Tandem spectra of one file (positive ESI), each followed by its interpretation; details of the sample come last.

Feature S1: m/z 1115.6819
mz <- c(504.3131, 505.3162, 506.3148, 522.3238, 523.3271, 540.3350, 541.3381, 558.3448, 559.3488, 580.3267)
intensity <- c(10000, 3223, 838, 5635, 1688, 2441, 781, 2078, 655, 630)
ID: Composition C58H103N2O14S2+; not identified further. It comes off at 280 s.

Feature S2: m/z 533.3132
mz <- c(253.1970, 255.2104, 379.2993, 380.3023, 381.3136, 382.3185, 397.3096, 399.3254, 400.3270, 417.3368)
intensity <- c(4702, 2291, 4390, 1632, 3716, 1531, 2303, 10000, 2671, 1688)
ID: Composition C27H49O8S+; not identified further. A better scan would help confirm this. It comes off at 277 s.

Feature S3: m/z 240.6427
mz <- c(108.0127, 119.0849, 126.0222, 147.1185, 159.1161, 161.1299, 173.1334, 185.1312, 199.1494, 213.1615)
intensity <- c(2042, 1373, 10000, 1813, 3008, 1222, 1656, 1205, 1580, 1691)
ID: Formula: undetermined. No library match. It comes off at 249 s.

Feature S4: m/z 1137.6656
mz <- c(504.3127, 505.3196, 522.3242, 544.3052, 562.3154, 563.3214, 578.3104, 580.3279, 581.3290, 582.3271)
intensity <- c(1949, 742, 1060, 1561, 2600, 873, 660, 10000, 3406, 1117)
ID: Tentative composition C58H102N2NaO14S2+. Some main peaks are unassigned, so the spectrum may be mixed. It comes off at 283 s.

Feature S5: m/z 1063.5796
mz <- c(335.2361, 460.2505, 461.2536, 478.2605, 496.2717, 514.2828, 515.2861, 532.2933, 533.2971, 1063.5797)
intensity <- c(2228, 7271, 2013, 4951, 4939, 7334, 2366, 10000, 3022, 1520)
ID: Composition C52H91N2O16S2+; not identified further. Likely class: Steroids and steroid derivatives. Estimated probability 0.94. It comes off at 233 s.
Peaks:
  m/z 460.2505 C26H38NO4S+
  m/z 496.2717 C26H42NO6S+
  m/z 514.2828 C26H44NO7S+
  m/z 1063.5797 C52H91N2O16S2+ (precursor)

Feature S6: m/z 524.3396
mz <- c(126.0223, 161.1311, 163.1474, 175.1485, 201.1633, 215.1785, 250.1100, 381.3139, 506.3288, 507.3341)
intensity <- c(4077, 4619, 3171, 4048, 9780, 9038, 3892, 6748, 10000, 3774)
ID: [M+H-H2O]+ of C29H51NO6S; a weak lead is 3alpha,7alpha-dihydroxy-5beta-cholestan-26-oyl taurine, CC(CCCC(C)C1CCC2C3C(O)CC4CC(O)CCC4(C)C3CCC12C)C(=O)NCCS(=O)(=O)O or something close to it. Likely class: Steroids and steroid derivatives. Estimated probability 0.51. It comes off at 309 s.
Structure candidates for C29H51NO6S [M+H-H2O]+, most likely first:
  0.41 3alpha,7alpha-dihydroxy-5beta-cholestan-26-oyl taurine, CC(CCCC(C)C1CCC2C3C(O)CC4CC(O)CCC4(C)C3CCC12C)C(=O)NCCS(=O)(=O)O
  0.59 not listed
Peaks:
  m/z 126.0223 C2H8NO3S+
  m/z 163.1474 C12H19+
  m/z 175.1485 C13H19+
  m/z 201.1633 C15H21+
  m/z 215.1785 C16H23+
  m/z 250.1100 C10H20NO4S+
  m/z 381.3139 C27H41O+
  m/z 506.3288 C29H48NO4S+ loss of H2O

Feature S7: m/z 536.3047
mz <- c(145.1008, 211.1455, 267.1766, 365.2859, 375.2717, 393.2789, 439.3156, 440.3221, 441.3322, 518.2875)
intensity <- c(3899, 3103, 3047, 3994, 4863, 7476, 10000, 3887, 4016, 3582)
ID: Small ions: 145.1008 C11H13+. Formula: undetermined. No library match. It comes off at 306 s.

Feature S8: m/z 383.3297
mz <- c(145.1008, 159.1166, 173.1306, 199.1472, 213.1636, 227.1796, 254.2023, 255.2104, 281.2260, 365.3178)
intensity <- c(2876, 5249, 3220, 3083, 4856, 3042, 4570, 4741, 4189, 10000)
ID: Composition C27H43O+; not identified further. Possibly formed in the source. It comes off at 307 s.

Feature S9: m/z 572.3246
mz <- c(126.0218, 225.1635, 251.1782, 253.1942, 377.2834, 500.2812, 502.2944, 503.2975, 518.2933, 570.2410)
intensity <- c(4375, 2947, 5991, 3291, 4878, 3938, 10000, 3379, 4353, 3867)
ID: Composition C29H50NO8S+; not identified further. Likely class: Steroids and steroid derivatives. A better scan would help confirm this. Estimated probability 0.95. It comes off at 238 s.
Peaks:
  m/z 126.0218 C2H8NO3S+
  m/z 225.1635 C17H21+
  m/z 251.1782 C19H23+
  m/z 253.1942 C19H25+
  m/z 377.2834 C27H37O+
  m/z 500.2812 C29H42NO4S+ loss of H8O4
  m/z 502.2944 C26H46O7S+•
  m/z 518.2933 C29H44NO5S+ loss of 3 H2O

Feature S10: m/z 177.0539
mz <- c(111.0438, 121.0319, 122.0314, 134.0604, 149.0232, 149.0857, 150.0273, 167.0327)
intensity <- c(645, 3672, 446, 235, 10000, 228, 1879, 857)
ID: Neutral losses: C2H4 to 149.0232. Small ions: 111.0438 C6H7O2+. Formula: undetermined. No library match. It comes off at 292 s.

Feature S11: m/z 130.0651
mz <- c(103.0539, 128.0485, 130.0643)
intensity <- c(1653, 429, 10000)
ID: Composition C9H8N+; not identified further. Estimated probability 1.00. It comes off at 38 s.
Peaks:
  m/z 103.0539 C8H7+ loss of HCN
  m/z 130.0643 C9H8N+ (precursor)

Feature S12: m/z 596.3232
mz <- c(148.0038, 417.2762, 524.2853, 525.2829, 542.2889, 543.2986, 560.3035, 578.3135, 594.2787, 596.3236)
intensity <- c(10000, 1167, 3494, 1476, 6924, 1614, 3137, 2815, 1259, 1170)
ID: [M+Na]+ of C29H51NO8S; a weak lead is CC(CCC(O)C(C)C(=O)NCCS(=O)(=O)O)C1CCC2C3C(O)CC4CC(O)CCC4(C)C3CC(O)C12C or something close to it. Likely class: Steroids and steroid derivatives. Estimated probability 0.66. It comes off at 260 s.
Peaks:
  m/z 148.0038 C2H7NNaO3S+
  m/z 525.2829 C26H46NaO7S+ loss of C3H5NO
  m/z 543.2986 C28H47O8S+ loss of CH4NNa
  m/z 578.3135 C29H49NNaO7S+ loss of H2O
  m/z 596.3236 C29H51NNaO8S+ (precursor)

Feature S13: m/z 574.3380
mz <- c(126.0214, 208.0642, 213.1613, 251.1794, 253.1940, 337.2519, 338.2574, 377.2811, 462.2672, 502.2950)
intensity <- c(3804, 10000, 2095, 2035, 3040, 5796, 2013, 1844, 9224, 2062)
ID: Likely formula C29H51NO8S ([M+H]+, ion C29H52NO8S+). A better scan would help confirm this. Estimated probability 0.77. It comes off at 240 s.
Peaks:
  m/z 126.0214 C2H8NO3S+
  m/z 208.0642 C7H14NO4S+
  m/z 251.1794 C19H23+
  m/z 253.1940 C19H25+
  m/z 462.2672 C26H40NO4S+
  m/z 502.2950 C26H46O7S+•

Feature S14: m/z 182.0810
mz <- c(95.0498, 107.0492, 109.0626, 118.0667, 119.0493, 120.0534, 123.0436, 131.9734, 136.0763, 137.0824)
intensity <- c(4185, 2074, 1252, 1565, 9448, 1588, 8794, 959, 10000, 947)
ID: Likely formula C9H11NO3 ([M+H]+, ion C9H12NO3+). A better scan would help confirm this. Estimated probability 0.79. It comes off at 22 s.
Structure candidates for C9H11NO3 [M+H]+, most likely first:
  0.27 Tyrosine, NC(Cc1ccc(O)cc1)C(=O)O
  0.03 Adrenalone, CNCC(=O)c1ccc(O)c(O)c1
  0.03 o-Tyrosine, NC(Cc1ccccc1O)C(=O)O
  0.67 not listed
Peaks:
  m/z 95.0498 C6H7O+ loss of C3H5NO2
  m/z 107.0492 C7H7O+ loss of C2H5NO2
  m/z 119.0493 C8H7O+ loss of CH5NO2
  m/z 123.0436 C7H7O2+ loss of C2H5NO
  m/z 136.0763 C8H10NO+ loss of CH2O2

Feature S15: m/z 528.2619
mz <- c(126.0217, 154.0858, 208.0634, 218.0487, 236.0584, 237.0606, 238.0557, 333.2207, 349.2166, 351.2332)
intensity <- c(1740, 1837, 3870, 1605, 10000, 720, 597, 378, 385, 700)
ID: Likely formula C26H41NO8S ([M+H]+, ion C26H42NO8S+). Another ion of the same compound would help confirm this. Estimated probability 0.75. It comes off at 222 s.
Peaks:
  m/z 126.0217 C2H8NO3S+
  m/z 154.0858 C8H12NO2+
  m/z 208.0634 C7H14NO4S+
  m/z 218.0487 C8H12NO4S+
  m/z 236.0584 C8H14NO5S+
  m/z 238.0557 C7H12NO8+

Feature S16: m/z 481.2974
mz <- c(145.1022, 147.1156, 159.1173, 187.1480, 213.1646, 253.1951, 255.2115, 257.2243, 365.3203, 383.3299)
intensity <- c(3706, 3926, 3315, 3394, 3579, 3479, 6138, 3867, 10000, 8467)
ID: Likely formula C27H48O7S ([M+H-2H2O]+, ion C27H45O5S+). It comes off at 307 s.

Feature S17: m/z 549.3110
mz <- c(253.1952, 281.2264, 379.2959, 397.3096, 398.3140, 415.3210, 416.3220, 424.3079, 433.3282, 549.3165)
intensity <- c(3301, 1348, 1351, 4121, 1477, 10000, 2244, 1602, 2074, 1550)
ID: Tentative composition C27H49O9S+. A better scan would help confirm this. It comes off at 260 s.

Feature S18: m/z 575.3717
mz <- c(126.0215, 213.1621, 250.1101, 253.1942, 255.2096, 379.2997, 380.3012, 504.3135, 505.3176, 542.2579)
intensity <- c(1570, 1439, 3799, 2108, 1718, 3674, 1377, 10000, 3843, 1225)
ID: [M+NH4]+ of C29H51NO7S; a weak lead is CC(CCCC(C)C1CCC2C3C(O)CC4CC(O)CCC4(C)C3CC(O)C12C)C(=O)NCCS(=O)(=O)O or something close to it. Likely class: Steroids and steroid derivatives. Estimated probability 0.52. It comes off at 283 s.
Structure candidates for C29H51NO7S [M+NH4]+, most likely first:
  0.15 CC(CCCC(C)C1CCC2C3C(O)CC4CC(O)CCC4(C)C3CC(O)C12C)C(=O)NCCS(=O)(=O)O
  0.05 CC(CCCC(C)C1C(O)CC2C3C(O)CC4CC(O)CCC4(C)C3CCC21C)C(=O)NCCS(=O)(=O)O (in silico)
  0.80 not listed
Peaks:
  m/z 126.0215 C2H8NO3S+
  m/z 250.1101 C10H20NO4S+
  m/z 253.1942 C19H25+
  m/z 255.2096 C19H27+
  m/z 504.3135 C29H46NO4S+ loss of H9NO3

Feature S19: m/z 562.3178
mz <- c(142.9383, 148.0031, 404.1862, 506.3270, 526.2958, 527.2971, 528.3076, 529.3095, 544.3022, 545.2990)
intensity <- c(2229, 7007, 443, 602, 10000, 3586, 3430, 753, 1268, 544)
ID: Tentative composition C29H49NNaO6S+. Another ion of the same compound would help confirm this. Estimated probability 0.88. It comes off at 311 s.
Peaks:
  m/z 404.1862 C20H31NNaO4S+
  m/z 506.3270 C27H49NNaO4S+ loss of C2O2

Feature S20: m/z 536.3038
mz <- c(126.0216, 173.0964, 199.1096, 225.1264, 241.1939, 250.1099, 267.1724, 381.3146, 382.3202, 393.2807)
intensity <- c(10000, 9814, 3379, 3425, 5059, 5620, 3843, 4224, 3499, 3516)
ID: Tentative composition C29H46NO6S+. Estimated probability 0.54. It comes off at 282 s.
Peaks:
  m/z 126.0216 C2H8NO3S+
  m/z 173.0964 C12H13O+
  m/z 225.1264 C16H17O+
  m/z 241.1939 C18H25+
  m/z 250.1099 C10H20NO4S+
  m/z 381.3146 C27H41O+
  m/z 393.2807 C24H41O2S+

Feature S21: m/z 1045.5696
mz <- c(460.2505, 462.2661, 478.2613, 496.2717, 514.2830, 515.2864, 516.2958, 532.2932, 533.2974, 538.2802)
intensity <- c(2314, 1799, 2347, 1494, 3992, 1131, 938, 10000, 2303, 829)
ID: Composition C52H89N2O15S2+; not identified further. Another ion of the same compound would help confirm this. It comes off at 240 s.

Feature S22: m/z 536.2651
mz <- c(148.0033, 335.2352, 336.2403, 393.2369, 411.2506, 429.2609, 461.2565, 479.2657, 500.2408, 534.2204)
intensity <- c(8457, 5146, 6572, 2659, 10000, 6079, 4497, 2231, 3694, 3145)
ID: Likely formula C26H43NO7S ([M+Na]+, ion C26H43NNaO7S+). Likely class: Steroids and steroid derivatives. Estimated probability 0.91. It comes off at 238 s.
Structure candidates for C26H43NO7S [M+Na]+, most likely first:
  0.26 7-oxo-taurodeoxycholate, CC(CCC(=O)NCCS(=O)(=O)O)C1CCC2C3C(=O)CC4CC(O)CCC4(C)C3CC(O)C12C
  0.74 not listed
Peaks:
  m/z 411.2506 C24H36NaO4+
  m/z 429.2609 C24H38NaO5+
  m/z 461.2565 C23H41O7S+ loss of C3H2NNa
  m/z 479.2657 C24H42NNaO5S+•

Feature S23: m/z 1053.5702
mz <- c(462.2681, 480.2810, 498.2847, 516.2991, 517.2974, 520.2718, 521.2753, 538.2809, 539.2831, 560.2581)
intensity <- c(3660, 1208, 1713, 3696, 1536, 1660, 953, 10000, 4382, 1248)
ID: Composition C52H90N2NaO14S2+; not identified further. Some main peaks are unassigned, so the spectrum may be mixed. It comes off at 255 s.

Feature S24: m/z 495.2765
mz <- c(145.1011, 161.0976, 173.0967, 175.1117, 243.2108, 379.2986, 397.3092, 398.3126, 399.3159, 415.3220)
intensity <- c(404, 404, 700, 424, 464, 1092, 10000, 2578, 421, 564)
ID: Tentative composition C27H43O6S+. Likely class: Steroids and steroid derivatives. Estimated probability 0.65. It comes off at 316 s.
Peaks:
  m/z 145.1011 C11H13+
  m/z 173.0967 C12H13O+
  m/z 175.1117 C12H15O+
  m/z 243.2108 C18H27+
  m/z 397.3092 C27H41O2+ loss of H2O4S

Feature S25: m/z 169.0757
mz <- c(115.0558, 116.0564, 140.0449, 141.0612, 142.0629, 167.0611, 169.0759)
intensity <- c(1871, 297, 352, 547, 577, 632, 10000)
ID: Composition C11H9N2+; not identified further. A better scan would help confirm this. It comes off at 153 s.

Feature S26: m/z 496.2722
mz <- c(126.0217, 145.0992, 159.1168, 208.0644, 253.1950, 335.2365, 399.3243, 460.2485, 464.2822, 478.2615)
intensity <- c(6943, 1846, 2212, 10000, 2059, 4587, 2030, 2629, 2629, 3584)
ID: [M+H-H2O]+ of C26H43NO7S; probably CC(CCC(=O)NCCS(=O)(=O)O)C1CCC2C3C(O)CC4CC(=O)CCC4(C)C3CC(O)C12C or a near isomer. Likely class: Steroids and steroid derivatives. Estimated probability 0.80. It comes off at 277 s.
Structure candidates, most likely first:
  0.19 CC(CCC(=O)NCCS(=O)(=O)O)C1CCC2C3C(O)CC4CC(=O)CCC4(C)C3CC(O)C12C as [M+H-H2O]+
  0.11 CC(CCC(=O)NCCS(=O)(=O)O)C1CCC2C3CCC4CC(=O)CCC4(C)C3=CC(O)C12C as [M+H]+ (in silico)
  0.70 not listed
Peaks:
  m/z 126.0217 C2H8NO3S+
  m/z 159.1168 C12H15+
  m/z 208.0644 C7H14NO4S+
  m/z 253.1950 C19H25+
  m/z 335.2365 C24H31O+
  m/z 478.2615 C26H40NO5S+ loss of H2O

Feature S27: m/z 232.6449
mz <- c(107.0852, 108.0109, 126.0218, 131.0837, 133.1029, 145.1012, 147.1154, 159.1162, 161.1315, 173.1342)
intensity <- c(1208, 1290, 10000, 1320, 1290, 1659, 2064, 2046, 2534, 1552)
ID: Formula: undetermined. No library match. It comes off at 273 s.

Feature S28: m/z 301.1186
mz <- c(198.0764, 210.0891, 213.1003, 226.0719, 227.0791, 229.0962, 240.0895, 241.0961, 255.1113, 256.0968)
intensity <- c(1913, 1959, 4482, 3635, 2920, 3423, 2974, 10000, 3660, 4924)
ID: Tentative composition C16H17N2O4+. Another ion of the same compound would help confirm this. Estimated probability 0.72. It comes off at 197 s.
Peaks:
  m/z 198.0764 C9H12NO4+
  m/z 210.0891 C11H14O4+•
  m/z 229.0962 C13H13N2O2+ loss of C3H4O2
  m/z 240.0895 C14H12N2O2+•
  m/z 241.0961 C14H13N2O2+ loss of C2H4O2
  m/z 256.0968 C15H14NO3+ loss of CH3NO

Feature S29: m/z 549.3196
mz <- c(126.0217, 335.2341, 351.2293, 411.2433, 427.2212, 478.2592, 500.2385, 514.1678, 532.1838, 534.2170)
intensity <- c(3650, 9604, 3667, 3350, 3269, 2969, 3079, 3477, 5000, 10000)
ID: Tentative composition C26H49N2O8S+. Another ion of the same compound would help confirm this. It comes off at 235 s.

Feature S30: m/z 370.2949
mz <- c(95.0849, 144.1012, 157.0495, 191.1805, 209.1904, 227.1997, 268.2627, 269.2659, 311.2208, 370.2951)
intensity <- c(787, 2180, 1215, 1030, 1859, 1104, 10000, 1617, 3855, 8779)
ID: Tentatively the lipid CAR 14:1 (C21H40NO4, [M]+). Estimated probability 0.61. It comes off at 316 s.
Peaks:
  m/z 95.0849 C7H11+
  m/z 144.1012 C7H14NO2+
  m/z 157.0495 C7H9O4+
  m/z 209.1904 C14H25O+
  m/z 227.1997 C14H27O2+
  m/z 268.2627 C17H34NO+
  m/z 311.2208 C18H31O4+ loss of C3H9N
  m/z 370.2951 C21H40NO4+ (precursor)

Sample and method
Organism listed for the study: Chordata
MS platform: maXis
This injection: health: no disease reported; method: C18 reverse phase, ESI positive, maXis Impact HD; extract: methanol (100%); animal group: birds; material: feces (bile acid extract)
Title: TEST Bile Acids
Repository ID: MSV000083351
